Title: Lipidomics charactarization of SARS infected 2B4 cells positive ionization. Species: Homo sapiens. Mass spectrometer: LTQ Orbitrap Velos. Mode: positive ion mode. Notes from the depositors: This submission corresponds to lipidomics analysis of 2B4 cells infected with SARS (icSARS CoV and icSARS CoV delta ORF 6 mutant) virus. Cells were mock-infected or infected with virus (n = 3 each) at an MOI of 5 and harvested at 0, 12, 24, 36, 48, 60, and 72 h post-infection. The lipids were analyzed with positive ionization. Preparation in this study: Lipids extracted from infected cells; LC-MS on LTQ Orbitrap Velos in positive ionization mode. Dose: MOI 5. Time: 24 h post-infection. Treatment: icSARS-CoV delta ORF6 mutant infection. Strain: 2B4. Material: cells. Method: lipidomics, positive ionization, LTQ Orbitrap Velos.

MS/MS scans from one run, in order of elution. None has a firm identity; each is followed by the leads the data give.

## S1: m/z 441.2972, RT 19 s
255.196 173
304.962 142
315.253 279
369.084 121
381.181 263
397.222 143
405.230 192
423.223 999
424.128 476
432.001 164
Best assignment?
Tentative composition C26H42NaO4+. This scan alone may not settle the call. Much of the strong signal is not assigned to this ion.

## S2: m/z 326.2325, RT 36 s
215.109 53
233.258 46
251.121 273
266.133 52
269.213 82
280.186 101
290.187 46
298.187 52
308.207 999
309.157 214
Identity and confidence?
Tentative composition C18H32NO4+. Much of the strong signal is not assigned to this ion.

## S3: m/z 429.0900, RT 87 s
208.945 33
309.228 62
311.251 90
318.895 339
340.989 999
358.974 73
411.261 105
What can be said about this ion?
Likely siloxane background ion. This scan alone may not settle the call. Estimated probability 0.93.

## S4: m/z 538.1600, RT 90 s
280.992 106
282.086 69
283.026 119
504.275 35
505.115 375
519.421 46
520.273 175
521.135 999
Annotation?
Precursor loses NH3 to 521.135. Tentative formulas, best first: C25H29N3NaO7S+ (score 0.41, explains 68%). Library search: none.

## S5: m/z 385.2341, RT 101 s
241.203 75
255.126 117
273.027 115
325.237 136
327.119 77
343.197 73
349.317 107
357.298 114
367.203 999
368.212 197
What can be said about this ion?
Tentative composition C22H34NaO4+. This scan alone may not settle the call. Much of the strong signal is not assigned to this ion.

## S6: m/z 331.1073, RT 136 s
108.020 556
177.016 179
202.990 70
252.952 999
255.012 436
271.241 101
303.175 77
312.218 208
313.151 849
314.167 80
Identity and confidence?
Tentative composition C20H15N2O3+. This scan alone may not settle the call. Much of the strong signal is not assigned to this ion.

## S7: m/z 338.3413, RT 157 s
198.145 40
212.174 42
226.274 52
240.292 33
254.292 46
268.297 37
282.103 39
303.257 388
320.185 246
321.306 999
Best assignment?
Composition C22H44NO+; not identified further. This scan alone may not settle the call.

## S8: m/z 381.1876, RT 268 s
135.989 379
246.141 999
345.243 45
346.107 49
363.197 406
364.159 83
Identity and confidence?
Composition C16H25N6O5+; not identified further. This scan alone may not settle the call.

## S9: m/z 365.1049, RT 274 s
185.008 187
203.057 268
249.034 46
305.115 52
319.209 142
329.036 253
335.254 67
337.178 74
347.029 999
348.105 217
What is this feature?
Tentative composition C12H22NaO11+. Much of the strong signal is not assigned to this ion.

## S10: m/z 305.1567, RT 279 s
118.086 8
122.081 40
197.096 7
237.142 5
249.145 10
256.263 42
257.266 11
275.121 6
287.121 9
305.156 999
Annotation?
Small ions: 122.081 C4H12NO3+, 118.086 C5H12NO2+. Formula: undetermined. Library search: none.

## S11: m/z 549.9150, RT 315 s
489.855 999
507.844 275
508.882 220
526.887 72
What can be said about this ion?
Likely inorganic or metal-containing ion. Estimated probability 0.65.

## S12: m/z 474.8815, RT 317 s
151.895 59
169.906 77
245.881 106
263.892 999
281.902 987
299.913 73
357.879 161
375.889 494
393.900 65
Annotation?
Likely inorganic or metal-containing ion. Estimated probability 0.80.

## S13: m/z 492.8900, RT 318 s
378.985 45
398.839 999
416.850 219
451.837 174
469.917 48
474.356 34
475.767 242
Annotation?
Likely inorganic or metal-containing ion. Estimated probability 0.65.

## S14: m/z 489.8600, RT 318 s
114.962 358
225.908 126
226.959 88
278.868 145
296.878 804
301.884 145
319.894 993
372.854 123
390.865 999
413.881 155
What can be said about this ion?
Likely inorganic or metal-containing ion. Estimated probability 0.80.

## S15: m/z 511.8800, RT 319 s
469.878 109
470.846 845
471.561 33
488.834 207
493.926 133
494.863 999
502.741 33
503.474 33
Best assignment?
Likely inorganic or metal-containing ion. Estimated probability 0.80.

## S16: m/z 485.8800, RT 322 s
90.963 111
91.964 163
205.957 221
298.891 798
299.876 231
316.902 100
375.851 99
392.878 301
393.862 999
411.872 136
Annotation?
Likely inorganic or metal-containing ion. Estimated probability 0.80.

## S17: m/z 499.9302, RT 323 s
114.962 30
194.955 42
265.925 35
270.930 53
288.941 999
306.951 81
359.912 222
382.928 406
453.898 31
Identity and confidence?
Likely inorganic or metal-containing ion. Estimated probability 0.80.

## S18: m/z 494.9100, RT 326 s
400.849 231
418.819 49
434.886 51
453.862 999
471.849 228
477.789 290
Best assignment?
Likely inorganic or metal-containing ion. Estimated probability 0.65.

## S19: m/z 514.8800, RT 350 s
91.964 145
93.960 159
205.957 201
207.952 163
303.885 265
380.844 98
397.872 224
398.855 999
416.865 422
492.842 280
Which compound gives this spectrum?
Likely inorganic or metal-containing ion. Estimated probability 0.65.

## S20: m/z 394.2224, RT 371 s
135.080 382 C9H11O+
197.165 37
209.117 999 C12H17O3+ (piece *C(C)(C)c1ccc(OCC(O)CO)cc1)
276.872 40
294.883 101
What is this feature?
Likely Bisphenol A bis(2,3-dihydroxypropyl) ether, CC(C)(c1ccc(OCC(O)CO)cc1)c1ccc(OCC(O)CO)cc1 (C21H28O6, [M+NH4]+). Class: Benzene and substituted derivatives. This scan alone may not settle the call. Estimated probability 0.87.
Candidates for C21H28O6 [M+NH4]+, with the chance of each: Bisphenol A bis(2,3-dihydroxypropyl) ether, CC(C)(c1ccc(OCC(O)CO)cc1)c1ccc(OCC(O)CO)cc1 0.87; not listed 0.13

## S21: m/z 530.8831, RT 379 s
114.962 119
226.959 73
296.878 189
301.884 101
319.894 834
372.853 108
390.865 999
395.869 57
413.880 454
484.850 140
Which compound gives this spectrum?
Likely inorganic or metal-containing ion. Estimated probability 0.80.

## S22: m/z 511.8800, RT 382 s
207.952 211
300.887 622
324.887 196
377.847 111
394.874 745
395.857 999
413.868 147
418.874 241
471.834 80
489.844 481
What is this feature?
Likely inorganic or metal-containing ion. Estimated probability 0.80.

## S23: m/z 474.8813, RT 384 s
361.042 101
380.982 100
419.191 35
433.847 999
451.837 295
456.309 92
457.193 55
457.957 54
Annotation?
Likely inorganic or metal-containing ion. This scan alone may not settle the call. Estimated probability 0.78.

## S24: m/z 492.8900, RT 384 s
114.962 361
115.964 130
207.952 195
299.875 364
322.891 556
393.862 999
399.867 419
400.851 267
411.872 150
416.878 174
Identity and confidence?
Likely inorganic or metal-containing ion. Estimated probability 0.80.

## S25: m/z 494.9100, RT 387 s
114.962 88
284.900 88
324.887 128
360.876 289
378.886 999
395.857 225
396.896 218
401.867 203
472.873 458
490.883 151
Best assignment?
Likely inorganic or metal-containing ion. Estimated probability 0.80.

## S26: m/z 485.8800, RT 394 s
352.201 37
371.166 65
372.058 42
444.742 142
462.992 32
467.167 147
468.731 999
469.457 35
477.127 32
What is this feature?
Likely inorganic or metal-containing ion. This scan alone may not settle the call. Estimated probability 0.78.

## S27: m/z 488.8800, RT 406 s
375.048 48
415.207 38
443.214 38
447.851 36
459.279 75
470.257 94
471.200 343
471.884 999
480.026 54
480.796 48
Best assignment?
Likely inorganic or metal-containing ion. This scan alone may not settle the call. Estimated probability 0.78.

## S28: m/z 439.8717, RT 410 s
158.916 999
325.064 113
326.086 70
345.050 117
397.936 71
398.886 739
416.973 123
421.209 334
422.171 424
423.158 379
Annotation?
Likely inorganic or metal-containing ion. This scan alone may not settle the call. Estimated probability 0.78.

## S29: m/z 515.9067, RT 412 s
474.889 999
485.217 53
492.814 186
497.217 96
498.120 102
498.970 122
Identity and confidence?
Likely inorganic or metal-containing ion. This scan alone may not settle the call. Estimated probability 0.78.

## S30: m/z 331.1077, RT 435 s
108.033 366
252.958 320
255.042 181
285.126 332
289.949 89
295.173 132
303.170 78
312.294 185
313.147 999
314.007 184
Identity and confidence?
Tentative composition C20H15N2O3+. This scan alone may not settle the call. Much of the strong signal is not assigned to this ion.

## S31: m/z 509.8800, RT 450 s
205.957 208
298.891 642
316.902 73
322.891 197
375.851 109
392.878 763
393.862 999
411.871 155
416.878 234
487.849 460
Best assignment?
Likely inorganic or metal-containing ion. Estimated probability 0.80.

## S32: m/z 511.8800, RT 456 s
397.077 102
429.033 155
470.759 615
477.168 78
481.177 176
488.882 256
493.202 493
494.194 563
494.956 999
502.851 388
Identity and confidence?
Likely inorganic or metal-containing ion. This scan alone may not settle the call. Estimated probability 0.78.

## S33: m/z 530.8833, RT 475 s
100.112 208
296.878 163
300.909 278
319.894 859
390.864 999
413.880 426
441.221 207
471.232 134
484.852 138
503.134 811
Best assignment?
Likely inorganic or metal-containing ion. Estimated probability 0.80.

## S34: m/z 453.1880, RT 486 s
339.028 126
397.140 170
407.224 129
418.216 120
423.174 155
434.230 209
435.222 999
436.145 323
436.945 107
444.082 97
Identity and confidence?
Tentative composition C24H30NaO7+. Much of the strong signal is not assigned to this ion.
